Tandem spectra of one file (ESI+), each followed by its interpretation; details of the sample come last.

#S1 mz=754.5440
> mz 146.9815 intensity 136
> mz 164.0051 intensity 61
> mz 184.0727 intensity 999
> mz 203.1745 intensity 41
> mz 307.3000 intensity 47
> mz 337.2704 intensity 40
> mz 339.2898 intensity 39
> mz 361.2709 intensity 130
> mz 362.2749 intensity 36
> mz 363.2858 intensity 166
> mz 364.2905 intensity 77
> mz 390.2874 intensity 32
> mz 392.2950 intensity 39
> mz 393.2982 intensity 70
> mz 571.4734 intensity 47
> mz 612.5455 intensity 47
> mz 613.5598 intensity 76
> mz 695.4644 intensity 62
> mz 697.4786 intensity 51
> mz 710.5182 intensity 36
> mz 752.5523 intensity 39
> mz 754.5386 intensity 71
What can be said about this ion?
Tentatively the lipid SM 36:6;O3 (C41H73N2O7P, [M+NH4]+). Confidence 0.58. tR 10.6 min.
Peak formulas, by exact mass: 203.1745 C10H23N2O2+; 307.3000 C21H39O+; 393.2982 C24H41O4+; 754.5386 C41H77N3O7P+ (precursor)

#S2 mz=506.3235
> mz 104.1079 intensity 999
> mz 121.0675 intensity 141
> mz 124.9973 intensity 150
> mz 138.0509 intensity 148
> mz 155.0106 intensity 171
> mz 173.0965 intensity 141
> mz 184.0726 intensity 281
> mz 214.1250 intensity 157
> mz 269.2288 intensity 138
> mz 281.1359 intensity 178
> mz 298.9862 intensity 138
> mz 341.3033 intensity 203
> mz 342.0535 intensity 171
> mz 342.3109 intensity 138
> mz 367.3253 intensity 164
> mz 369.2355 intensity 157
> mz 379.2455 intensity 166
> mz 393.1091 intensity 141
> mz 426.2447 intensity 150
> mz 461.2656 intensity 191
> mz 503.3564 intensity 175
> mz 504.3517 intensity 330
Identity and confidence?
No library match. No formula scored well. Losses from the precursor: C2H7N to 461.2656. tR 6.9 min.

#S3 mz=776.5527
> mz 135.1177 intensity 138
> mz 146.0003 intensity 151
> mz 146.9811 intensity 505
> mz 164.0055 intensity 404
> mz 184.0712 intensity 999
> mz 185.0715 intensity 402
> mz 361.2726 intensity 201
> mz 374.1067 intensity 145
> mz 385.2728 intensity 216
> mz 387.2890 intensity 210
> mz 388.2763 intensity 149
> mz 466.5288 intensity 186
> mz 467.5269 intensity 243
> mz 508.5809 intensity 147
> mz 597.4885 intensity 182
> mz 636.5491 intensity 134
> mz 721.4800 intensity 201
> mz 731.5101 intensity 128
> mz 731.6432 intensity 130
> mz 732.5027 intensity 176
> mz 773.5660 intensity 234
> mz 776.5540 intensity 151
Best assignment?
Tentative composition C45H79NO7P+. tR 11.5 min.
Peak formulas, by exact mass: 146.0003 C4H5NO3P+; 361.2726 C23H37O3+; 385.2728 C25H37O3+; 387.2890 C25H39O3+; 508.5809 C35H74N+; 732.5027 C43H73O7P+•; 776.5540 C45H79NO7P+ (precursor)

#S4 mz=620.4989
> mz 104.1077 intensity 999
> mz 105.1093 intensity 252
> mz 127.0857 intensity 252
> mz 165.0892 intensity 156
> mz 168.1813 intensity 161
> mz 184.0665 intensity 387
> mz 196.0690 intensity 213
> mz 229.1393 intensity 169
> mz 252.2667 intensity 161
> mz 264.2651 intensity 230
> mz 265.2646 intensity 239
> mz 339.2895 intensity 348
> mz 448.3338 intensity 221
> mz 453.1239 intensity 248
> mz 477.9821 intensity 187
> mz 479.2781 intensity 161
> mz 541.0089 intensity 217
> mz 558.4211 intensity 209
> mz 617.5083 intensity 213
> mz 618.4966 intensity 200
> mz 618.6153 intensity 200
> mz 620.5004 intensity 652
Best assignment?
Tentative composition C34H71NO6P+. tR 9.5 min.

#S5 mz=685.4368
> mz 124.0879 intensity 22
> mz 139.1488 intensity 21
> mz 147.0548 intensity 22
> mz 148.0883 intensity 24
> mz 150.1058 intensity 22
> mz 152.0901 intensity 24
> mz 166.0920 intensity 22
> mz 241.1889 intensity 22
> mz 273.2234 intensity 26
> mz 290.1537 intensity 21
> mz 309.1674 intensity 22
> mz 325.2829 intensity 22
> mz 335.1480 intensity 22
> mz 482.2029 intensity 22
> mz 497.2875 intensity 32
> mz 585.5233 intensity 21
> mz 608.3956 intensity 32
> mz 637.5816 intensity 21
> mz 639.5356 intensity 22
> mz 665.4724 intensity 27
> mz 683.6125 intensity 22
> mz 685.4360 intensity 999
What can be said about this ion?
Tentative composition C42H63NaO4P+. This ion alone may not settle the call. tR 11.3 min.

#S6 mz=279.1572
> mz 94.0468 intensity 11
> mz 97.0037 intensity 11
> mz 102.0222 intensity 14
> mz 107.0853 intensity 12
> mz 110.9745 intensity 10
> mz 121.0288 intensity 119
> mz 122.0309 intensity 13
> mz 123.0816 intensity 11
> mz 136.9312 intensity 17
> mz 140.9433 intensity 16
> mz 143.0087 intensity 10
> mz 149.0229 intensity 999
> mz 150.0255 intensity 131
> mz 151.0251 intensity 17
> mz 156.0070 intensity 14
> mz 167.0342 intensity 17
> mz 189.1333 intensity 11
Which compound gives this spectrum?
Ion C16H23O4+, likely [M+H]+ of C16H22O4; structure open. Class: Benzene and substituted derivatives. This scan alone may not settle the call. Confidence 0.81. tR 7.0 min.
Peak formulas, by exact mass: 121.0288 C7H5O2+; 149.0229 C8H5O3+
Chance of each structure for C16H22O4 [M+H]+: Butyl isobutyl phthalate, CCCCOC(=O)c1ccccc1C(=O)OCC(C)C 6%; Octyl hydrogen phthalate, CCCCCCCCOC(=O)c1ccccc1C(=O)O 5%; Dibutyl phthalate, CCCCOC(=O)c1ccccc1C(=O)OCCCC 4%; not listed 85%

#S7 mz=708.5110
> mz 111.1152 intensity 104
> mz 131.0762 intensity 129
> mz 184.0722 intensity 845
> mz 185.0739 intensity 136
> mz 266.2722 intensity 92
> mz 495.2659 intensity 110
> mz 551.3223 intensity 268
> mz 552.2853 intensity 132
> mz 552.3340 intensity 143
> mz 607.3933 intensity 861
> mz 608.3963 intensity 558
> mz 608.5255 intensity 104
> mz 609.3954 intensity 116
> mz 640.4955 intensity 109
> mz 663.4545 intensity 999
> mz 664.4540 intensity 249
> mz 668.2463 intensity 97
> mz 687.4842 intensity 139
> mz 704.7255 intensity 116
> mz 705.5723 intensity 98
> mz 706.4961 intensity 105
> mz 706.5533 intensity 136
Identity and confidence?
Tentatively the lipid PS O-31:0 (C37H74NO9P, [M+H]+). Confidence 0.58. tR 11.4 min.
Peak formulas, by exact mass: 607.3933 C31H60O9P+; 608.5255 C37H70NO5+ (H5O4P lost); 663.4545 C35H68O9P+ (C2H7N lost); 664.4540 C34H67NO9P+ (C3H8 lost)

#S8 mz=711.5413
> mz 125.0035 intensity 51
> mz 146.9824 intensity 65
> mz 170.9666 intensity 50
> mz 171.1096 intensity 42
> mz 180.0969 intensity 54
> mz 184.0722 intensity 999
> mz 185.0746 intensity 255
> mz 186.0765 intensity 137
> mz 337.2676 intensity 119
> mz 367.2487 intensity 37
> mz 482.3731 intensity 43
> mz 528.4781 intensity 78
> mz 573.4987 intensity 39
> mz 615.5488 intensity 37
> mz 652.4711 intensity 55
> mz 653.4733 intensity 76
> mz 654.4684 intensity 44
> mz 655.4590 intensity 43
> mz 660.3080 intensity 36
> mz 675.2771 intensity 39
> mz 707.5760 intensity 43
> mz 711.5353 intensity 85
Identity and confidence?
Tentative composition C40H76N2O6P+. Confidence 0.62. tR 8.4 min.
Peak formulas, by exact mass: 482.3731 C28H53NO3P+; 528.4781 C35H62NO2+; 652.4711 C37H67NO6P+ (C3H9N lost); 711.5353 C40H76N2O6P+ (precursor)

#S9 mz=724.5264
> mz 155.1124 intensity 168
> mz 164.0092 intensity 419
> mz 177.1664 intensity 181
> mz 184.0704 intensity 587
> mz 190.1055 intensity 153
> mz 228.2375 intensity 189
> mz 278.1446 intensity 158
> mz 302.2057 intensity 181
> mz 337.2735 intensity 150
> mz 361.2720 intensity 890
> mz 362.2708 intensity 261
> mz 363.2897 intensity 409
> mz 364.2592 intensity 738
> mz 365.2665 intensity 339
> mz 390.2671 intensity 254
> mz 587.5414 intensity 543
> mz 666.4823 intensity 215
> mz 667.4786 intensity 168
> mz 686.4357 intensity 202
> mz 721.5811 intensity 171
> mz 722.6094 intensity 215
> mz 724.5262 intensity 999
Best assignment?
Tentative composition C41H75NO7P+. Confidence 0.58. tR 12.5 min.
Peak formulas, by exact mass: 164.0092 C4H7NO4P+; 190.1055 C8H16NO4+; 337.2735 C21H37O3+; 361.2720 C23H37O3+; 363.2897 C23H39O3+; 364.2592 C18H39NO4P+; 365.2665 C22H37O4+; 587.5414 C39H71O3+; 666.4823 C38H69NO6P+ (C3H6O lost); 724.5262 C41H75NO7P+ (precursor)

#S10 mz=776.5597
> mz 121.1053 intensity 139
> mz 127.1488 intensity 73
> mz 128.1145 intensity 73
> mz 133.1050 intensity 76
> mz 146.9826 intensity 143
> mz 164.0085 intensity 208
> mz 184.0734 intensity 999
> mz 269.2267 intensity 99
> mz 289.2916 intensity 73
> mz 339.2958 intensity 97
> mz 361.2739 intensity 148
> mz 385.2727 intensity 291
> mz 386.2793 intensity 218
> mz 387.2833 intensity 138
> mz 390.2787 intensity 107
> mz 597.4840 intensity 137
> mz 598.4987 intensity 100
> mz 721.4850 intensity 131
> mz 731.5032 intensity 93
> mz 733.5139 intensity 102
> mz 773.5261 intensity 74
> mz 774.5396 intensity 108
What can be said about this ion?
Tentative composition C45H79NO7P+. The call may need more than this one scan. Confidence 0.61. tR 12.1 min.
Peak formulas, by exact mass: 127.1488 C9H19+; 146.9826 C4H4O4P+; 269.2267 C20H29+; 361.2739 C23H37O3+; 386.2793 C21H41NO3P+; 390.2787 C27H36NO+; 731.5032 C43H72O7P+ (C2H7N lost); 733.5139 C43H74O7P+ (C2H5N lost)

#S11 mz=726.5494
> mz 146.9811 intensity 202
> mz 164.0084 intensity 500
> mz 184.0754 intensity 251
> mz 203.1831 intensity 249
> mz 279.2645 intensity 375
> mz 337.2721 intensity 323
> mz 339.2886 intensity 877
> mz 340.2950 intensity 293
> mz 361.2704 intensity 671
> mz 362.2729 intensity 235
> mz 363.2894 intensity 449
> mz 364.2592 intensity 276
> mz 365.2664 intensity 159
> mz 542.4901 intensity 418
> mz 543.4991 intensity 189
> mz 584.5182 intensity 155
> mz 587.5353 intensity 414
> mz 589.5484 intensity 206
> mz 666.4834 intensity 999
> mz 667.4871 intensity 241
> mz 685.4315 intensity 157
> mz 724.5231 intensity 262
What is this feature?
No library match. No formula scored well. tR 12.4 min.

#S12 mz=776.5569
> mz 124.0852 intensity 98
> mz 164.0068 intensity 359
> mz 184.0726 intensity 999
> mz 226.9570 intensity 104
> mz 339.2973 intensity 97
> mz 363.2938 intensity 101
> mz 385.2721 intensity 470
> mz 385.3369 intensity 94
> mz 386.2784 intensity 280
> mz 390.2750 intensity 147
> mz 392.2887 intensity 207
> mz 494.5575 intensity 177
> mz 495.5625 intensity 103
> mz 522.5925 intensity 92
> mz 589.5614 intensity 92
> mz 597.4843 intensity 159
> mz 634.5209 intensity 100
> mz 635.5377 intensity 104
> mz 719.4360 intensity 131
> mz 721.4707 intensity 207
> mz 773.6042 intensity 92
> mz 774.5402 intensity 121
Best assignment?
Tentative composition C45H79NO7P+. Class: Glycerophospholipids. Confidence 0.62. tR 12.8 min.
Peak formulas, by exact mass: 386.2784 C21H41NO3P+; 392.2887 C20H43NO4P+; 635.5377 C43H71O3+

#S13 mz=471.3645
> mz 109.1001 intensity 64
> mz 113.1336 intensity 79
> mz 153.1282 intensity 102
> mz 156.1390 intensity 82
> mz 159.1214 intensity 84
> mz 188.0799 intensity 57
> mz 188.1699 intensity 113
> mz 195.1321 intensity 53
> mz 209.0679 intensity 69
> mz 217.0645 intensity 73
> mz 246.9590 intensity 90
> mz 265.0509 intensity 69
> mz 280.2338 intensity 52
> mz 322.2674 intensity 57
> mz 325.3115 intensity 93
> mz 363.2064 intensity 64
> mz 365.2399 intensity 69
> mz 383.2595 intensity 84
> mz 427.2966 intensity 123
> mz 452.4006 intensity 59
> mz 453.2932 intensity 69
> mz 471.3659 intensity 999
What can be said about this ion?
Tentative composition C27H51O6+. tR 8.4 min.

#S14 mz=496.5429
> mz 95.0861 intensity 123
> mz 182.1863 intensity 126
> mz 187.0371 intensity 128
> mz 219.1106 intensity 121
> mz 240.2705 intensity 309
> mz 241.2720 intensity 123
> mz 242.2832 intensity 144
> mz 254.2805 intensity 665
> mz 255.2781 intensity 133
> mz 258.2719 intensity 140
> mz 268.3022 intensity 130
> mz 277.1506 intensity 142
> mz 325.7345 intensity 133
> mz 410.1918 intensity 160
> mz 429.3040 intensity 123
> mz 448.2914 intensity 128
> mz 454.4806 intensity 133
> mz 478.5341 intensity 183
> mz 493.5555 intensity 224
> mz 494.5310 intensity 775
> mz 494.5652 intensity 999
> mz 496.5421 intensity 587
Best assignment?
Tentative composition C33H70NO+. Much of the strong signal is not assigned to this ion. tR 12.2 min.

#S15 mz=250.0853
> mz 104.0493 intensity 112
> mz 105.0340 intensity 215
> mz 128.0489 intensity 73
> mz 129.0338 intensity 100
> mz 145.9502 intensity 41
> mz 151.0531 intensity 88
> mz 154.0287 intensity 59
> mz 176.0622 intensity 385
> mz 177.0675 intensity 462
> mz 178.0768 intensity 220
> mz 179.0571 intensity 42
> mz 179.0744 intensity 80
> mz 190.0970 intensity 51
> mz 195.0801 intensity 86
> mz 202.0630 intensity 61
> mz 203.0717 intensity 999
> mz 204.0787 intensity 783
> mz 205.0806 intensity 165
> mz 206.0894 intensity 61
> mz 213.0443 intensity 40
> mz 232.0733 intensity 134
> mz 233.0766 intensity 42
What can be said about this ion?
Likely 2-Cyano-3,3-diphenylacrylic acid, N#CC(C(=O)O)=C(c1ccccc1)c1ccccc1 (C16H11NO2, [M+H]+). Class: Benzene and substituted derivatives. Confidence 0.88. tR 8.1 min.
Peak formulas, by exact mass: 104.0493 C7H6N+; 105.0340 C7H5O+; 128.0489 C9H6N+; 129.0338 C9H5O+; 151.0531 C12H7+ (C4H5NO2 lost); 176.0622 C14H8+•; 178.0768 C14H10+•; 195.0801 C14H11O+ (C2HNO lost); 202.0630 C15H8N+ (CH4O2 lost); 203.0717 C15H9N+•; 204.0787 C15H10N+ (CH2O2 lost); 232.0733 C16H10NO+ (H2O lost)
Chance of each structure for C16H11NO2 [M+H]+: 2-Cyano-3,3-diphenylacrylic acid, N#CC(C(=O)O)=C(c1ccccc1)c1ccccc1 88%; not listed 12%

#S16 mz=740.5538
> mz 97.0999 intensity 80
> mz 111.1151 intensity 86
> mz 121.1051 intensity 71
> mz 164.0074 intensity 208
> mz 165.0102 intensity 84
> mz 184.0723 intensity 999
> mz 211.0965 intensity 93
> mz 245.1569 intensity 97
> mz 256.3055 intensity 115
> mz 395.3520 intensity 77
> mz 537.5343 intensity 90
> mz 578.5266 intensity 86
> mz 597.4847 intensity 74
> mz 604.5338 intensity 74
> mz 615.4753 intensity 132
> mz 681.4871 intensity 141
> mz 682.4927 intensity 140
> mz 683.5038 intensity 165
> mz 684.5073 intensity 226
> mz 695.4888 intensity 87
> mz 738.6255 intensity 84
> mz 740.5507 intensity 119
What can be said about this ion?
Likely the lipid PC O-34:4 (C42H78NO7P, [M+H]+). Confidence 0.75. tR 11.9 min.
Peak formulas, by exact mass: 97.0999 C7H13+; 211.0965 C11H15O4+; 395.3520 C25H47O3+; 537.5343 C39H69+; 615.4753 C35H68O6P+; 681.4871 C39H70O7P+ (C3H9N lost); 682.4927 C39H71O7P+•; 740.5507 C42H79NO7P+ (precursor)

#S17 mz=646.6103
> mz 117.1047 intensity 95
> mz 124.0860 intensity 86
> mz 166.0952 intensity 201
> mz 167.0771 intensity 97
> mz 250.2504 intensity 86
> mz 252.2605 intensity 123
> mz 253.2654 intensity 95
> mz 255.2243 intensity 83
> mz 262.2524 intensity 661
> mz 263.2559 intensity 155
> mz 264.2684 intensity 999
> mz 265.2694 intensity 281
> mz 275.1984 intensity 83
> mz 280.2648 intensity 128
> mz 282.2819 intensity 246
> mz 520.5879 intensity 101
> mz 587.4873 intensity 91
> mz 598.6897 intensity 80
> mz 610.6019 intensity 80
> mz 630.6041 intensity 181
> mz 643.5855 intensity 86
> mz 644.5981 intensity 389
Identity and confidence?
Likely the lipid Cer 42:3;O2 (C42H79NO3, [M+H]+). tR 10.6 min.

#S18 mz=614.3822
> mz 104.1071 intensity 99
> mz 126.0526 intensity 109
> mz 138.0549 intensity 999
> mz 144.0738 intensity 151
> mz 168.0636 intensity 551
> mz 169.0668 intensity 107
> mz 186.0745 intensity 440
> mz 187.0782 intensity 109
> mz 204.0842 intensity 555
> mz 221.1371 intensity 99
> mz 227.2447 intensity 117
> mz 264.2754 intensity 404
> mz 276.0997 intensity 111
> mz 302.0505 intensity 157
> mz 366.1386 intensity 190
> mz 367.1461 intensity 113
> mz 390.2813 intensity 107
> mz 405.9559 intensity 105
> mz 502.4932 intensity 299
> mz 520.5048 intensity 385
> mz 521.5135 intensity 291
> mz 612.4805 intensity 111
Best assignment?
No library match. No formula scored well. Low-mass fragments fit 138.0549 C7H8NO2+, 104.1071 C5H14NO+. tR 9.3 min.

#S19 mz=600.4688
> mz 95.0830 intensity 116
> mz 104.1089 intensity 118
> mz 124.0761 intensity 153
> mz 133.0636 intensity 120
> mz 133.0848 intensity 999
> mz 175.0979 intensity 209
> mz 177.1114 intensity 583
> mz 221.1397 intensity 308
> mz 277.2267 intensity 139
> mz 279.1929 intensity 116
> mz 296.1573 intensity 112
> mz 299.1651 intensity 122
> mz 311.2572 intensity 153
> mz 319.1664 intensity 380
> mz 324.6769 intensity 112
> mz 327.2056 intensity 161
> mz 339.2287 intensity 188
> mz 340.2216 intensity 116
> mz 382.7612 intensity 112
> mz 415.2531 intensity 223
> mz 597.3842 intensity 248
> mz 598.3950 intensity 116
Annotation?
Tentative composition C30H66NO10+. tR 7.1 min.

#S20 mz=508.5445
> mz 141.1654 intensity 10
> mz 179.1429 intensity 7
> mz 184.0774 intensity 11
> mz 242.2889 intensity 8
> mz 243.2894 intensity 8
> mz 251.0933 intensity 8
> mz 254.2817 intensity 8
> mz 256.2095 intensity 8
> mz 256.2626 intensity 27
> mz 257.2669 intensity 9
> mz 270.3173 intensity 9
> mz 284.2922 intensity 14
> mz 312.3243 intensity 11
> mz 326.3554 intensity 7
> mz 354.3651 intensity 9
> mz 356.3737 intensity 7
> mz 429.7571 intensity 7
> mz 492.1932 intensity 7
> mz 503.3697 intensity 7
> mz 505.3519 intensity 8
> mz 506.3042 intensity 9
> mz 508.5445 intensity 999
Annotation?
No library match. Tentative formulas, best first: C34H70NO+ (34% of fragment height). tR 9.7 min.

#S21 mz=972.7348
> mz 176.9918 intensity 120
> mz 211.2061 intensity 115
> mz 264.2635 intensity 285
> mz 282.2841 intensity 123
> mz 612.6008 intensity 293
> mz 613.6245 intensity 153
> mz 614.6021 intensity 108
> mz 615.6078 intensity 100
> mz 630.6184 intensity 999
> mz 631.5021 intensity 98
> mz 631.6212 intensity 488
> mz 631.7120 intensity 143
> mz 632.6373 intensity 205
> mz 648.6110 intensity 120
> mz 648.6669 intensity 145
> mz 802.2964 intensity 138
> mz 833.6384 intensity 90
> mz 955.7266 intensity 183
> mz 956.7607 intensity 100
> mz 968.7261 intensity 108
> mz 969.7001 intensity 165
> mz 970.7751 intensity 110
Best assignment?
Tentatively the lipid Hex2Cer 42:2;O2 (C54H101NO13, [M+H]+). Confidence 0.58. tR 12.6 min.
Peak formulas, by exact mass: 211.2061 C14H27O+; 613.6245 C43H81O+; 614.6021 C38H80NO4+; 615.6078 C42H79O2+; 630.6184 C42H80NO2+; 631.7120 C45H91+; 648.6669 C43H86NO2+; 955.7266 C54H101NO12+•

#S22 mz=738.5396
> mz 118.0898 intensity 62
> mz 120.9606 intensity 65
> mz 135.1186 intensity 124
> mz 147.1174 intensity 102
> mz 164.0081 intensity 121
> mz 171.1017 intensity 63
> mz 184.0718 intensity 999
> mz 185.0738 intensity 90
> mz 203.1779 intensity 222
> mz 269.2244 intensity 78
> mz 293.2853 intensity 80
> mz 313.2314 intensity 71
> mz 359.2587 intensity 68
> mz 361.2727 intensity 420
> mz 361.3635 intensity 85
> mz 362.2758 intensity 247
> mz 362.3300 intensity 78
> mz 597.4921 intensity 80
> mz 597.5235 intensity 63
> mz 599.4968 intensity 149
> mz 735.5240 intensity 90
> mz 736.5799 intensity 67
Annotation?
Tentative composition C42H77NO7P+. Class: Glycerophospholipids. Confidence 0.83. tR 10.8 min.
Peak formulas, by exact mass: 147.1174 C11H15+; 171.1017 C9H15O3+; 203.1779 C15H23+; 269.2244 C20H29+; 359.2587 C23H35O3+; 361.2727 C23H37O3+; 597.5235 C40H69O3+

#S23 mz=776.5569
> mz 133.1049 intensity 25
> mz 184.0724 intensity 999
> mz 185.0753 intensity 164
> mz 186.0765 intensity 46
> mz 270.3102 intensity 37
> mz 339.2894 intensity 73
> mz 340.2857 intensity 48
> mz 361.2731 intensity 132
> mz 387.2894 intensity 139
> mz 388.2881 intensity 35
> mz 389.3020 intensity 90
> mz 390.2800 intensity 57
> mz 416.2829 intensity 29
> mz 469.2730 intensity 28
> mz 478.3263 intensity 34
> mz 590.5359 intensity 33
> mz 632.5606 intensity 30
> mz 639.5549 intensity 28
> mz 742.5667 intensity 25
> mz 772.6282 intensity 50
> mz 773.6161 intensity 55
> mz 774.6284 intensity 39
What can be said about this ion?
Tentative composition C45H79NO7P+. Class: Glycerophospholipids. Confidence 0.64. tR 7.6 min.
Peak formulas, by exact mass: 339.2894 C21H39O3+; 340.2857 C20H38NO3+; 361.2731 C23H37O3+; 387.2894 C25H39O3+; 389.3020 C25H41O3+; 390.2800 C27H36NO+

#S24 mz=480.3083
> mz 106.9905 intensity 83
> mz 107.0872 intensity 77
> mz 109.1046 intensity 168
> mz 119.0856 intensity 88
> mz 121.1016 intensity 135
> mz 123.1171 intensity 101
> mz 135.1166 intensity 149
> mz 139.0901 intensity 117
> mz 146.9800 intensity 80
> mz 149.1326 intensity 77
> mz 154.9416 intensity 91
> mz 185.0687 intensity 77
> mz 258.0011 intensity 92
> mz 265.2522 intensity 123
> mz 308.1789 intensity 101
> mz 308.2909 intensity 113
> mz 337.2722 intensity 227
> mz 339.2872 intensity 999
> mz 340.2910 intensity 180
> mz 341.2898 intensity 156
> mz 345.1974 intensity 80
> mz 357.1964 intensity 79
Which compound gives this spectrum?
Tentative composition C23H47NO7P+. Class: Glycerophospholipids. Confidence 0.59. tR 13.3 min.
Peak formulas, by exact mass: 119.0856 C9H11+; 121.1016 C9H13+; 123.1171 C9H15+; 135.1166 C10H15+; 149.1326 C11H17+; 265.2522 C18H33O+; 337.2722 C21H37O3+; 339.2872 C21H39O3+

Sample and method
Species: Homo sapiens
Mass spectrometer: maXis
Treatment: uncultured sputum
Clinical group: cystic fibrosis
Material: cystic fibrosis sputum
Title: WinCF pH Experiment Dec 2015
MassIVE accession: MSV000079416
